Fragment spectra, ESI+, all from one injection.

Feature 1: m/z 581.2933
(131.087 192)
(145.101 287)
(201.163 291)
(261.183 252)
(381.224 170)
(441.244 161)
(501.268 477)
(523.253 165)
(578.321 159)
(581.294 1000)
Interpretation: Tentative composition C30H45O11+. This scan alone may not settle the call. (p = 0.81). Eluted at 5.5 min.

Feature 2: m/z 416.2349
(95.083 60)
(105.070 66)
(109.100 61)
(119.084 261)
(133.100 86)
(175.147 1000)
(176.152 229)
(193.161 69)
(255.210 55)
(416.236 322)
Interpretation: Fragments: 175.147 C13H19+, 133.100 C10H13+, 109.100 C8H13+, 105.070 C8H9+. Likely formula C23H33N3O2S ([M+H]+, ion C23H34N3O2S+). (p = 0.74). Eluted at 5.5 min.
Possible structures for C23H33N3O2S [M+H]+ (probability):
  Cc1cc(C(C)(C)C)cc(C)c1CN1CCN(c2ccc(S(N)(=O)=O)cc2)CC1, p=0.53
  not listed, p=0.47

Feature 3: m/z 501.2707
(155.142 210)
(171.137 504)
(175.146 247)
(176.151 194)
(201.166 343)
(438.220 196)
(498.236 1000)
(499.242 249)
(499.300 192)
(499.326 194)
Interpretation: Tentative composition C25H41O10+. This scan alone may not settle the call. Much of the strong signal is not assigned to this ion. Eluted at 5.5 min.

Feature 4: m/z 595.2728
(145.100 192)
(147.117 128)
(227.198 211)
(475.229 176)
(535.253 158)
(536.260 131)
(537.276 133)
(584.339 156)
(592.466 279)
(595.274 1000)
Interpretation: Mass differences fit C2H4O2 to 535.253. Fragments with one fitting formula: 147.117 C11H15+, 145.100 C11H13+. Eluted at 5.5 min.

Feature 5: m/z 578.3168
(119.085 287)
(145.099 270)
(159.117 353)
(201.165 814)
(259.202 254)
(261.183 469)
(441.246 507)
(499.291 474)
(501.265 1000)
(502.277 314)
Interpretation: Tentative composition C27H48NO12+. This scan alone may not settle the call. (p = 0.87). Eluted at 5.5 min.
Possible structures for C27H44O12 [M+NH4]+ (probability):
  CC(C)C1CCC(COC2OC(CO)C(O)C(O)C2O)=C2CCC(COC3OC(CO)C(O)C(O)C3O)=CC21, p=0.06
  CC1=CC2C(=C(COC3OC(CO)C(O)C(O)C3O)CCC2C(C)COC2OC(CO)C(O)C(O)C2O)CC1, p=0.06
  not listed, p=0.88

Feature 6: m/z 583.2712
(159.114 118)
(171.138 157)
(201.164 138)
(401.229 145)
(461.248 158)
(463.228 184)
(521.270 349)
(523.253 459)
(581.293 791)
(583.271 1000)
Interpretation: Tentative composition C27H44NaO12+. This scan alone may not settle the call. (p = 0.81). Eluted at 5.5 min.

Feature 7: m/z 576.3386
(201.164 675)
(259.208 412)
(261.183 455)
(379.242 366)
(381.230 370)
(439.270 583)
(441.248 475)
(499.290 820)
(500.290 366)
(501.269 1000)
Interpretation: Not annotated. Eluted at 5.5 min.

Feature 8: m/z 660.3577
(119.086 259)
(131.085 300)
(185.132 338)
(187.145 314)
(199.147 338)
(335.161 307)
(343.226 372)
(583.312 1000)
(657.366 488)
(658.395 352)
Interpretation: Tentative composition C32H54NO13+. This scan alone may not settle the call. Eluted at 5.5 min.

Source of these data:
Organism: Homo sapiens
Acquired on: maXis
Study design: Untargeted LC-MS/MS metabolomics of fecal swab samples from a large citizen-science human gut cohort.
Clinical group: unhealthy (not otherwise specified)
Extract: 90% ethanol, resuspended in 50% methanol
Material: feces
Data set: AmericanGut3K dataset
Keywords: Fecal
